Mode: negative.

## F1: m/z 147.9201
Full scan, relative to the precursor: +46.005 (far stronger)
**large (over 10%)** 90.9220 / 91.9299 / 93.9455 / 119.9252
Reads as inorganic or metal-containing ion. Retention time: 846 s. CE 21.5.

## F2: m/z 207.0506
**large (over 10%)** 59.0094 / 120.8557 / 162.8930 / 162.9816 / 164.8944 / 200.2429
Reads as inorganic or metal-containing ion. The spectrum may be mixed. Retention time: 846 s. CE 21.5.

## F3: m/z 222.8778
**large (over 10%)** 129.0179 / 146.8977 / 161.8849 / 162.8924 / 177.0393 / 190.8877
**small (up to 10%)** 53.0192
Reads as inorganic or metal-containing ion. Retention time: 847 s. CE 21.5.

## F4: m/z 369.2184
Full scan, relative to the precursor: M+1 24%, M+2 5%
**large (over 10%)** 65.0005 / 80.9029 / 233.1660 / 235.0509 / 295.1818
Ion formula probably C22H29N2O3-. Retention time: 848 s. CE 21.5.
Assigned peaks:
  233.1660: C14H21N2O-
  295.1818: C19H23N2O- (loss of C3H6O2)

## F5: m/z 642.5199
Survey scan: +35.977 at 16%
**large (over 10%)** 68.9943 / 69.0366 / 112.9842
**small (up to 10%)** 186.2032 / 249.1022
Reads as inorganic or metal-containing ion. This scan alone may not settle the call. Retention time: 848 s. CE 21.5.

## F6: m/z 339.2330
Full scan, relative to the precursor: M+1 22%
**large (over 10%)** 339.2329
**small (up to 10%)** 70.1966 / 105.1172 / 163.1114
Composition C23H31O2-; not identified further. This scan alone may not settle the call. Retention time: 850 s. CE 21.5.

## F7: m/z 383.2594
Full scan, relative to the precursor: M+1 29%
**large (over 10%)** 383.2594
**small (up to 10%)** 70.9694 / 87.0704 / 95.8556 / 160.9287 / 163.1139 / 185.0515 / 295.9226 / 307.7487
Composition C25H35O3-; not identified further. This scan alone may not settle the call. Retention time: 850 s. CE 21.5.

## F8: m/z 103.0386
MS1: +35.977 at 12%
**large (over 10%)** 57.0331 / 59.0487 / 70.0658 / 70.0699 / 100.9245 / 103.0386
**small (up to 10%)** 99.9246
Neutral losses: CO2 to 59.0487, CH2O2 to 57.0331. Formula: undetermined. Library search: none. Retention time: 850 s. CE 21.5.

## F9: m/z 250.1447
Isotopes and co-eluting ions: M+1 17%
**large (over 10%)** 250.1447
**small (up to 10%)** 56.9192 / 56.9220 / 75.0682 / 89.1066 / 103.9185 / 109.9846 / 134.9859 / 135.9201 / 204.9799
Reads as inorganic or metal-containing ion. This scan alone may not settle the call. Retention time: 850 s. CE 21.5.

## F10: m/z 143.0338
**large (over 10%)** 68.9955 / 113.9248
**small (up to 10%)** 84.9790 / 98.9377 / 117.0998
Reads as inorganic or metal-containing ion. This scan alone may not settle the call. The spectrum may be mixed. Retention time: 850 s. CE 21.5.

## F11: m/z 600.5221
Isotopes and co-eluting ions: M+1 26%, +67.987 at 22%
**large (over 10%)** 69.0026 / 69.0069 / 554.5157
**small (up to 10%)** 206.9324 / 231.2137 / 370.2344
Composition C35H70NO6-; not identified further. This scan alone may not settle the call. Much of the strong signal is not assigned to this ion. Retention time: 850 s. CE 21.5.

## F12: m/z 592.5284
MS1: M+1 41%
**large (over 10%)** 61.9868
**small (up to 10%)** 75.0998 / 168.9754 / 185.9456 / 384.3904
Reads as inorganic or metal-containing ion. Retention time: 850 s. CE 21.5.

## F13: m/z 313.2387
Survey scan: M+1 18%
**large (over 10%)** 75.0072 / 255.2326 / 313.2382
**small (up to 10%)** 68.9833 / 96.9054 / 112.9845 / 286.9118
C18H33O4-; most likely C18H34O4 as [M-H]-. No structure assigned. Much of the strong signal is not assigned to this ion. Retention time: 851 s. CE 21.5.

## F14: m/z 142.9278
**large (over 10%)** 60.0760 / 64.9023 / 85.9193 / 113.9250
Reads as inorganic or metal-containing ion. The spectrum may be mixed. Retention time: 852 s. CE 21.5.

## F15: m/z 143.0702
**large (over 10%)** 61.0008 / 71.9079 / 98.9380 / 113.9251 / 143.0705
Reads as inorganic or metal-containing ion. This scan alone may not settle the call. The spectrum may be mixed. Retention time: 853 s. CE 21.5.

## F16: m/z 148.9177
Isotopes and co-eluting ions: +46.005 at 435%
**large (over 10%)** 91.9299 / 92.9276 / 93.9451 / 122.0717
Reads as inorganic or metal-containing ion. Retention time: 853 s. CE 21.5.

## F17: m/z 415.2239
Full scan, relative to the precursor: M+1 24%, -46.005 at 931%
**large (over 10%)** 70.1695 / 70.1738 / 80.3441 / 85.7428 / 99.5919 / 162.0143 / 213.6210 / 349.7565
Ion formula probably C23H31N2O5-. Another ion of the same compound would help confirm this. Much of the strong signal is not assigned to this ion. Retention time: 853 s. CE 21.5.

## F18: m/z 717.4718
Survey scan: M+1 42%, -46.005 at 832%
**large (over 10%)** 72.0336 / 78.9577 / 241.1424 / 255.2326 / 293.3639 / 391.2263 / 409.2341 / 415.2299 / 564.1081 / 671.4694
Ion formula probably C38H70O10P-. This scan alone may not settle the call. Retention time: 854 s. CE 21.5.

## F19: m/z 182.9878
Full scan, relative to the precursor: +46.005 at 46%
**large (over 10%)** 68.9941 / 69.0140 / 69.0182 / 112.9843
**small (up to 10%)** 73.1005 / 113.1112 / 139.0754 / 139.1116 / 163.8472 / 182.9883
Reads as inorganic or metal-containing ion. This scan alone may not settle the call. Retention time: 854 s. CE 21.5.

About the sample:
Species: Solanum lycopersicum
Mass spectrometer: Thermo Q Exactive Plus Orbitrap
Strain: Moneymaker
Method: C30 reversed phase, negative mode
Material: roots
Treatment: hypoxia (48 h waterlogging)
Extract: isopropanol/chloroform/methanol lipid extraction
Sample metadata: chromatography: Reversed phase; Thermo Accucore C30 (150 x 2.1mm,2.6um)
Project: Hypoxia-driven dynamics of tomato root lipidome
